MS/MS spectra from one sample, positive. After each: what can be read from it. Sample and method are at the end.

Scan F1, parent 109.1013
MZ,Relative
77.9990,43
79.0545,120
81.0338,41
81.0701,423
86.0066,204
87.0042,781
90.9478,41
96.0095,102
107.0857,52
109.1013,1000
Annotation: Ion formula C8H13+; adduct and structure open. Possibly formed in the source. Eluted at 13.0 min.

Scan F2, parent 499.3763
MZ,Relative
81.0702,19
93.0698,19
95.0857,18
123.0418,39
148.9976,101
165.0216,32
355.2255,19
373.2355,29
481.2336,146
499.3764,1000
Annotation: Best ion formula, uncertain: C30H52NaO4+. Eluted at 13.2 min.

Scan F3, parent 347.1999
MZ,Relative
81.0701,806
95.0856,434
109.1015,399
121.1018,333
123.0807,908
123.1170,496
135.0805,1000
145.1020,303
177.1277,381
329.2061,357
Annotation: Formula candidates: C24H27O2+, score 0.36; C16H31N2O4S+, score 0.30. Low-mass fragments fit 145.1020 C11H13+, 135.0805 C9H11O+, 123.1170 C9H15+, 123.0807 C8H11O+, 121.1018 C9H13+, 109.1015 C8H13+, 95.0856 C7H11+, 81.0701 C6H9+. Eluted at 13.5 min.

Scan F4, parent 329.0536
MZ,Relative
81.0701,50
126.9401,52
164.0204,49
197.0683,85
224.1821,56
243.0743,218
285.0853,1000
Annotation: Best ion formula, uncertain: C14H14KN2O5+. This ion alone may not settle the call. Much of the strong signal is not assigned to this ion. Eluted at 14.3 min.

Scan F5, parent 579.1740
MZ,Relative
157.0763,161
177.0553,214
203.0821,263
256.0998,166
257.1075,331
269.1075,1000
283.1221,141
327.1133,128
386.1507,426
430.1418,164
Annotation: Formula candidates: C31H28N2NaO8+, score 0.10. Low-mass fragments fit 157.0763 C10H9N2+. Eluted at 14.4 min.

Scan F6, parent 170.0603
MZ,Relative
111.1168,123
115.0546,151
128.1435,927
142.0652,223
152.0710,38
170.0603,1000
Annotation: Best ion formula, uncertain: C11H8NO+. Eluted at 14.4 min.

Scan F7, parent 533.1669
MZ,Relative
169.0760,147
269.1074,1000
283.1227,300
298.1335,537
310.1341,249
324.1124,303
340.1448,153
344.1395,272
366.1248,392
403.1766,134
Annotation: Unknown. Eluted at 14.5 min.

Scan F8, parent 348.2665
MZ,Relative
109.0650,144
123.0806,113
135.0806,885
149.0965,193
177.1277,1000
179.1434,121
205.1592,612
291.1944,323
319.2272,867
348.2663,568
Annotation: Low-mass fragments fit 149.0965 C10H13O+, 135.0806 C9H11O+, 123.0806 C8H11O+, 109.0650 C7H9O+. Eluted at 14.5 min.

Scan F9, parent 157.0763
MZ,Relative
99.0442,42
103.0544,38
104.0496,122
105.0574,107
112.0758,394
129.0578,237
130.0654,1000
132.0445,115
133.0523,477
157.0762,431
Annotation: Best ion formula, uncertain: C10H9N2+. Eluted at 14.7 min.
Peak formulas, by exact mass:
- 104.0496 = C7H6N+ loss of C3H3N
- 105.0574 = C7H7N+•
- 129.0578 = C9H7N+•
- 130.0654 = C9H8N+ loss of HCN
- 157.0762 = C10H9N2+ precursor

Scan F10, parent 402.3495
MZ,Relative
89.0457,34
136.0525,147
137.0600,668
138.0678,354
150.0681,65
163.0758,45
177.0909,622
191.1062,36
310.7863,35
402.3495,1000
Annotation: Formula candidates: C23H49NO2P+, score 0.18. Eluted at 14.9 min.

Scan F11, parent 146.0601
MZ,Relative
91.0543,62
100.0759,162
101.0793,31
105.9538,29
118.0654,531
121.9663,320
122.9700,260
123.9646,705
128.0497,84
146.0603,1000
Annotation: Ion formula C9H8NO+; adduct and structure open. Eluted at 14.9 min.

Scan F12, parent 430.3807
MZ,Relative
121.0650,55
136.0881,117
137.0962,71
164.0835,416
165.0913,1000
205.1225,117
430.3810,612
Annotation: Formula candidates: C25H53NO2P+, score 0.09. Low-mass fragments fit 137.0962 C9H13O+, 121.0650 C8H9O+. Eluted at 15.0 min.

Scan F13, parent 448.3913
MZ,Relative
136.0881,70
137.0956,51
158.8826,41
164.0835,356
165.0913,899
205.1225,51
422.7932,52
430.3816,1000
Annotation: Formula candidates: C27H50N3O2+, score 0.75. The first would be C27H49N3O2 as [M+H]+. Under C27H50N3O2+: peaks explained: 430.3816 C27H48N3O+, 205.1225 C13H17O2+, 165.0913 C10H13O2+, 137.0956 C9H13O+. Precursor loses H2O to 430.3816. Eluted at 15.1 min.

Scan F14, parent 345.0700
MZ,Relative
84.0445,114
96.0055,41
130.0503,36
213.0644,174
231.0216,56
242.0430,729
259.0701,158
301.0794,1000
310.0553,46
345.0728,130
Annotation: Formula candidates: C9H18N2O10P+, score 0.50; C14H14N2NaO7+, score 0.30. Under C9H18N2O10P+: fragments: 301.0794 C8H18N2O8P+, 259.0701 C6H16N2O7P+, 242.0430 C6H13NO7P+, 213.0644 C5H14N2O5P+, 84.0445 C4H6NO+. Precursor loses CO2 to 301.0794, C3H2O3 to 259.0701. Eluted at 15.6 min.

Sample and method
Species: Solanum lycopersicum
Acquired on: Q Exactive
Study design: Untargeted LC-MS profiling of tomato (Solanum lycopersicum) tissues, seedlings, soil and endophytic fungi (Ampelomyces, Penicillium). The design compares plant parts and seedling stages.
Extract: methanol-water (1:1)
Material: Skin
Method: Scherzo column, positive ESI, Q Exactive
Dataset: Tomato Endophyte Positive Mode
